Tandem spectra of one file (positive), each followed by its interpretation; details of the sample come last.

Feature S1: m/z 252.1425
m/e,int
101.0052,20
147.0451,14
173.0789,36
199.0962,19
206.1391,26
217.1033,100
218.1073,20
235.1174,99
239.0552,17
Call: Mass differences fit NH3 to 235.1174, H2O + NH3 to 217.1033, CH2O2 to 206.1391. No formula scored well. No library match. Observed at 2.3 min.

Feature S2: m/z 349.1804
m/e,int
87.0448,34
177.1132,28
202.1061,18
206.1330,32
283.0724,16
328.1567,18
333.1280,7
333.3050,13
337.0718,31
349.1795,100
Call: Tentative composition C14H30NaO8+. Another ion of the same compound would help confirm this. Observed at 2.4 min.

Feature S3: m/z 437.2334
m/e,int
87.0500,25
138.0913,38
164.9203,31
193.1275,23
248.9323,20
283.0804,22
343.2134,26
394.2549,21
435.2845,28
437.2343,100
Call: Tentative composition C18H38NaO10+. Another ion of the same compound would help confirm this. Some main peaks are unassigned, so the spectrum may be mixed. Observed at 2.6 min.

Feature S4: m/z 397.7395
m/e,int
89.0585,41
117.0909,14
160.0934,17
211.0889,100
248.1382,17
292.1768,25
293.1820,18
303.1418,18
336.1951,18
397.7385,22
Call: Low-mass fragments fit 89.0585 C4H9O2+. Possible markers: 89.0585 (polyethylene glycol unit). No formula scored well. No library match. Observed at 3.1 min.

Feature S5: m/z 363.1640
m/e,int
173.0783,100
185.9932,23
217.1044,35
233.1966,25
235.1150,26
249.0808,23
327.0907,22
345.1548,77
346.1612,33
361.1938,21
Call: Mass differences fit H2O to 345.1548, C6H10O4 to 217.1044. No formula scored well. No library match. Observed at 3.3 min.

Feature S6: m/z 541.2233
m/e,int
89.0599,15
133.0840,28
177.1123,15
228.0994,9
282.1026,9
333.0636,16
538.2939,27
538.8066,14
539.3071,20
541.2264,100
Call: The ion is C24H38NaO12+. Another ion of the same compound would help confirm this. Observed at 3.5 min.

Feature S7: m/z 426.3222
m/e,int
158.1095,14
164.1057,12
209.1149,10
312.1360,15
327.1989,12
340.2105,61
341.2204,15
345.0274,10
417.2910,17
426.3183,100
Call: Tentative formulas, best first: C24H44NO5+ 0.32. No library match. Observed at 4.0 min.

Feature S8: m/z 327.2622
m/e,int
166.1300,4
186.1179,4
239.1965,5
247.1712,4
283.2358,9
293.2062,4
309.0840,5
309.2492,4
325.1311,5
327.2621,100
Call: Mass differences fit H2O to 309.2492. No formula scored well. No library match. Observed at 4.4 min.

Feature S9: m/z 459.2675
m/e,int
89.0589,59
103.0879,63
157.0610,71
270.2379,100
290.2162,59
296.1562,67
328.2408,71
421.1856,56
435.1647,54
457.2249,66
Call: Low-mass fragments fit 103.0879 C4H11N2O+, 89.0589 C4H9O2+. Possible markers: 89.0589 (polyethylene glycol unit). No formula scored well. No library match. Observed at 4.6 min.

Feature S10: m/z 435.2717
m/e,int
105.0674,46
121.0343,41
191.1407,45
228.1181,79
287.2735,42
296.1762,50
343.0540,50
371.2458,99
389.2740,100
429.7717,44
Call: No formula scored well. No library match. Observed at 4.8 min.

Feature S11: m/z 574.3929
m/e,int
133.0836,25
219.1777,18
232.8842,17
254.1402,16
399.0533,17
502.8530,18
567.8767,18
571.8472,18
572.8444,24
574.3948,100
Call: No formula scored well. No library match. Observed at 5.4 min.

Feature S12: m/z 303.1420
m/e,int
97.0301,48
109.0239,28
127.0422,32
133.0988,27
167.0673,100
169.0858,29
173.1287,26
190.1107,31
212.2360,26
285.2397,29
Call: Low-mass fragments fit 97.0301 C5H5O2+. No formula scored well. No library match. Observed at 6.9 min.

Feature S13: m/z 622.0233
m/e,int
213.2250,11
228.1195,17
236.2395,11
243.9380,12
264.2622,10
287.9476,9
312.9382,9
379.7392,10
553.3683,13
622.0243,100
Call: No formula scored well. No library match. Observed at 8.7 min.

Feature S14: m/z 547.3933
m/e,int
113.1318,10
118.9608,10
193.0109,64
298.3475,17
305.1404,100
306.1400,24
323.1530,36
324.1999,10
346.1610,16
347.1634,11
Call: Likely formula C33H54O6 ([M+H]+, ion C33H55O6+). Class: Benzene and substituted derivatives. A better scan would help confirm this. (p = 0.88). Observed at 9.9 min.
Ranked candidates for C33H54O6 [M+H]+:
Tris(2-ethylhexyl)trimellitate, CCCCC(CC)COC(=O)c1ccc(C(=O)OCC(CC)CCCC)c(C(=O)OCC(CC)CCCC)c1, p=0.30
trioctyl benzene-1,2,4-tricarboxylate, CCCCCCCCOC(=O)c1ccc(C(=O)OCCCCCCCC)c(C(=O)OCCCCCCCC)c1, p=0.11
tris(6-methylheptyl) benzene-1,2,4-tricarboxylate, CC(C)CCCCCOC(=O)c1ccc(C(=O)OCCCCCC(C)C)c(C(=O)OCCCCCC(C)C)c1, p=0.07
trioctan-2-yl benzene-1,2,4-tricarboxylate, CCCCCCC(C)OC(=O)c1ccc(C(=O)OC(C)CCCCCC)c(C(=O)OC(C)CCCCCC)c1, p=0.03
not listed, p=0.49
Assigned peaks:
113.1318 = C8H17+
193.0109 = C9H5O5+
305.1404 = C17H21O5+

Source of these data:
Sample origin: Homo sapiens
Mass spectrometer: maXis
Preparation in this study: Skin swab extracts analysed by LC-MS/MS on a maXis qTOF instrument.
Material: skin swab extract
Title: skin swabs
Accession: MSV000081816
